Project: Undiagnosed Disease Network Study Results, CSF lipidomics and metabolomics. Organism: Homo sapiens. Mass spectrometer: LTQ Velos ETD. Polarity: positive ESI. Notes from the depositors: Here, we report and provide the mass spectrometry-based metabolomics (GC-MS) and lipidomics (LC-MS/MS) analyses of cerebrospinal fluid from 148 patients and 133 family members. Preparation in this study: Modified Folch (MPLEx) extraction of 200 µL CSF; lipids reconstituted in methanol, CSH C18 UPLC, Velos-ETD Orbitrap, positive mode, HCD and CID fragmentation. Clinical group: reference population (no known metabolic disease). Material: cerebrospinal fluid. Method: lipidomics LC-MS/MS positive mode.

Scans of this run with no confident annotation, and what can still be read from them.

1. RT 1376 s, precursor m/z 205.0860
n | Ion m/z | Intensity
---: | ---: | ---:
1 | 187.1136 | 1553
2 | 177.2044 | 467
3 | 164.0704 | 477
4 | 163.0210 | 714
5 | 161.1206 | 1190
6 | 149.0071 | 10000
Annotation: Best ion formula, uncertain: C12H13O3+. Much of the strong signal is not assigned to this ion.

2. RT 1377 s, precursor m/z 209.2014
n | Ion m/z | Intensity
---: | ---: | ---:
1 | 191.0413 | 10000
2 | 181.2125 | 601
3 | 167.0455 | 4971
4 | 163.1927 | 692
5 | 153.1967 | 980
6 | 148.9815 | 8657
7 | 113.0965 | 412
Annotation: The ion is C13H25N2+. A better scan would help confirm this. Much of the strong signal is not assigned to this ion.

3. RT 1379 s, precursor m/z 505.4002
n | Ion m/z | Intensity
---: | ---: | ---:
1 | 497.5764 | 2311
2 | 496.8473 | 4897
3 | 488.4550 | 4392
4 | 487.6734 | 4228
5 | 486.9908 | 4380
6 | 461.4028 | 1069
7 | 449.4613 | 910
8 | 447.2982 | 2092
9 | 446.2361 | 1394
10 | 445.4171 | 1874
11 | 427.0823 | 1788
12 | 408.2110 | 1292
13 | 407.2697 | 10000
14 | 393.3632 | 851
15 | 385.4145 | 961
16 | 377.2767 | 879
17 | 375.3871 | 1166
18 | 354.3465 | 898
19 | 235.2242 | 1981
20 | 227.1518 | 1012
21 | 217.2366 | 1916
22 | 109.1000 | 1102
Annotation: Best ion formula, uncertain: C30H53N2O4+. A better scan would help confirm this.

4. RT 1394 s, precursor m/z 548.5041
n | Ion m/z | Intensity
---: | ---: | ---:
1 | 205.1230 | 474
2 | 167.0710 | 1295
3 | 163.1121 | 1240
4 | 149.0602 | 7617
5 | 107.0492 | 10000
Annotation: Likely Irganox 1076, CCCCCCCCCCCCCCCCCCOC(=O)CCc1cc(C(C)(C)C)c(O)c(C(C)(C)C)c1 or a close isomer (C35H62O3, [M+NH4]+). Likely class: Fatty Acyls. Confidence 0.82.
Structure candidates for C35H62O3 [M+NH4]+, most likely first: 0.82 Irganox 1076, CCCCCCCCCCCCCCCCCCOC(=O)CCc1cc(C(C)(C)C)c(O)c(C(C)(C)C)c1; 0.18 not listed
Peak assignments: 205.1230: C13H17O2+; 167.0710: C9H11O3+; 163.1121: C11H15O+; 149.0602: C9H9O2+; 107.0492: C7H7O+

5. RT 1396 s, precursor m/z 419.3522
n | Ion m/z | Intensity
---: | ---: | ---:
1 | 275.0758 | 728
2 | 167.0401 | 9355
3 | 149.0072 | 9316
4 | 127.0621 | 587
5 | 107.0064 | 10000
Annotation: Best ion formula, uncertain: C27H47O3+. A better scan would help confirm this. Much of the strong signal is not assigned to this ion.

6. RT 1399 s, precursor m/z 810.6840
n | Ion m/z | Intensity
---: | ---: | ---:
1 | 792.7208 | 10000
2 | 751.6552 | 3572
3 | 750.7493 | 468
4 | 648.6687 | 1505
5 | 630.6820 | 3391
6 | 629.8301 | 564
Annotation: Best ion formula, uncertain: C48H92NO8+. A better scan would help confirm this. Much of the strong signal is not assigned to this ion.

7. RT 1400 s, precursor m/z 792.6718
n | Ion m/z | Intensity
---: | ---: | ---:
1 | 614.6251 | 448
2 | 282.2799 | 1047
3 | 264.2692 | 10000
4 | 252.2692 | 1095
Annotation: Likely the lipid HexCer 42:2;O2 (C48H91NO8, [M+H-H2O]+). Confidence 0.82.
Peak assignments: 614.6251: C42H80NO+; 282.2799: C18H36NO+; 264.2692: C18H34N+; 252.2692: C17H34N+

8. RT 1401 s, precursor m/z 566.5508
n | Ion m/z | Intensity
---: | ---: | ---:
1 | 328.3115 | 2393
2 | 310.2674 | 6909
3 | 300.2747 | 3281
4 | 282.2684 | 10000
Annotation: Best ion formula, uncertain: C36H72NO3+. A better scan would help confirm this. Much of the strong signal is not assigned to this ion.

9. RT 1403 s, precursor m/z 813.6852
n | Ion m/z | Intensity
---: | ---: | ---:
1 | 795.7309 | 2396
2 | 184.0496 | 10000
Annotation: Best ion formula, uncertain: C47H94N2O6P+. Confidence 0.54.

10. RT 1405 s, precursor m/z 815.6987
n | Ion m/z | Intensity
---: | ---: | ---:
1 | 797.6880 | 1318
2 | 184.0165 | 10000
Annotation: A weak lead: SM 42:1;O2, C47H96N2O6P, [M]+. Confidence 0.55.
Peak assignments: 797.6880: C47H94N2O5P+; 184.0165: C7H7NO3P+

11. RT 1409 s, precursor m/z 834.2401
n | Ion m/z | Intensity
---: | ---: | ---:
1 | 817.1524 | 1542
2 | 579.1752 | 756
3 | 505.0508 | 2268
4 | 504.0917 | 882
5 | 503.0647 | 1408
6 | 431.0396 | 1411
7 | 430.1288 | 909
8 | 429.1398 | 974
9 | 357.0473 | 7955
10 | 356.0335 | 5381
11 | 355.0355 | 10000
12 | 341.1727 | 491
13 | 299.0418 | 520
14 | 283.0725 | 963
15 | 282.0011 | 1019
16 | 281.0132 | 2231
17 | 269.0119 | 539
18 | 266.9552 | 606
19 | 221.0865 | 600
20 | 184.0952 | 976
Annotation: Likely siloxane background ion. A better scan would help confirm this. Confidence 0.93.

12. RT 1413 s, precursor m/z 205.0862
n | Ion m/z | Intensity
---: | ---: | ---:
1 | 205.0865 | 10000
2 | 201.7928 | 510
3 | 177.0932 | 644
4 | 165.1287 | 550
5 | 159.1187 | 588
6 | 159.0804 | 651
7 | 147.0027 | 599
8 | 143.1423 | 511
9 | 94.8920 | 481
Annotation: Best ion formula, uncertain: C12H13O3+.

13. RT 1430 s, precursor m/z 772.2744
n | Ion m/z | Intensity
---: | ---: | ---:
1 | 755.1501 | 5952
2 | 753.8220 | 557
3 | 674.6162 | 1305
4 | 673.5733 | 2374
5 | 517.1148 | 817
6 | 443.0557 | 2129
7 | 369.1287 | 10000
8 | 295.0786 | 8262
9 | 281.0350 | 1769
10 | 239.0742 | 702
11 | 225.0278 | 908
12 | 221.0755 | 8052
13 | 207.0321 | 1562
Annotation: Likely siloxane background ion. A better scan would help confirm this. Confidence 0.93.

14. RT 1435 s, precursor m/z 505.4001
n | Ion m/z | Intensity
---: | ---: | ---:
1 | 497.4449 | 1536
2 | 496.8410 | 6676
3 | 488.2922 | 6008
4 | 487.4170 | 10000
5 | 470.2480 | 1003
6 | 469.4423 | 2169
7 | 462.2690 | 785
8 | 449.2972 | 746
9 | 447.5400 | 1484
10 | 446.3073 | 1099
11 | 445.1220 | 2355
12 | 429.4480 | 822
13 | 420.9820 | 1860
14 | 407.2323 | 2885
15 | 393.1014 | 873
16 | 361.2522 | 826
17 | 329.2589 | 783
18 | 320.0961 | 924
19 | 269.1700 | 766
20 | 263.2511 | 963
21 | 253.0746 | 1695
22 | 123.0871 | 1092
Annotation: Best ion formula, uncertain: C30H53N2O4+. A better scan would help confirm this.

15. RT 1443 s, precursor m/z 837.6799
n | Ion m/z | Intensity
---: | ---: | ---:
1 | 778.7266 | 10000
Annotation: The ion is C47H95N2NaO6P+. A better scan would help confirm this. Much of the strong signal is not assigned to this ion.

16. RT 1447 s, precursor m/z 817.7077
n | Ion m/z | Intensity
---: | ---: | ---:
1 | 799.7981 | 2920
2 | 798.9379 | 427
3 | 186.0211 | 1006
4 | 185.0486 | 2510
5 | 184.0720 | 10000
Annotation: Best ion formula, uncertain: C47H96N2O6P+. The selected precursor is its M+2 isotope peak.

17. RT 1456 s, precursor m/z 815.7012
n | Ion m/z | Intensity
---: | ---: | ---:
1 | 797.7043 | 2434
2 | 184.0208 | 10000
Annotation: Best ion formula, uncertain: C47H96N2O6P+. Much of the strong signal is not assigned to this ion.

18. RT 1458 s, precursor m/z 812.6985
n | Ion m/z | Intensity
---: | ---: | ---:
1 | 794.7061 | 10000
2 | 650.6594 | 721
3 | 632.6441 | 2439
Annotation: Best ion formula, uncertain: C48H94NO8+. Much of the strong signal is not assigned to this ion.

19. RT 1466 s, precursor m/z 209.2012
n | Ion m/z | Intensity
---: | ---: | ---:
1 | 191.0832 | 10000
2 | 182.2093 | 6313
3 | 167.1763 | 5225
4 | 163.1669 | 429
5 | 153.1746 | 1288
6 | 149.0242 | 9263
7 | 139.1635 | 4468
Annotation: Best ion formula, uncertain: C13H25N2+. A better scan would help confirm this. Much of the strong signal is not assigned to this ion.

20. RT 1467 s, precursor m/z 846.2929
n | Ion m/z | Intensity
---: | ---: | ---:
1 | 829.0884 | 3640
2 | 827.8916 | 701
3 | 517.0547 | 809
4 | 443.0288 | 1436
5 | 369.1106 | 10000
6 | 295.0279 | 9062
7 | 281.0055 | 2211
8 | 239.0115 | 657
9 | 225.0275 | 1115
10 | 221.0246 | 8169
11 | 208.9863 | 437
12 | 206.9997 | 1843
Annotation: Likely siloxane background ion. A better scan would help confirm this. Confidence 0.93.

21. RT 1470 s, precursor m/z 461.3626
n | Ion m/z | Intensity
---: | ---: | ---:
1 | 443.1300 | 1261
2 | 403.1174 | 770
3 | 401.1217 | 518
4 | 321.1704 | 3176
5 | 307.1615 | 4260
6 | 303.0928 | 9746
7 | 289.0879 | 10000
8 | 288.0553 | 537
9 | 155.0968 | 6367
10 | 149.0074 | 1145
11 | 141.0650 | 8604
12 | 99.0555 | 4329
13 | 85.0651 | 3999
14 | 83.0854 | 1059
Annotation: The ion is C29H49O4+. A better scan would help confirm this. Much of the strong signal is not assigned to this ion.

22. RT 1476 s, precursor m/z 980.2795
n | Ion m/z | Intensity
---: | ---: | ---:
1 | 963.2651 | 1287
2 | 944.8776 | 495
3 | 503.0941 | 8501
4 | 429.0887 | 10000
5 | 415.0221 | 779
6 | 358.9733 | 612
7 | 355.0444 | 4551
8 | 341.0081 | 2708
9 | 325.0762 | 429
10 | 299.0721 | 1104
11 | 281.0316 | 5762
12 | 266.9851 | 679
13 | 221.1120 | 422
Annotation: Likely siloxane background ion. A better scan would help confirm this. Confidence 0.93.
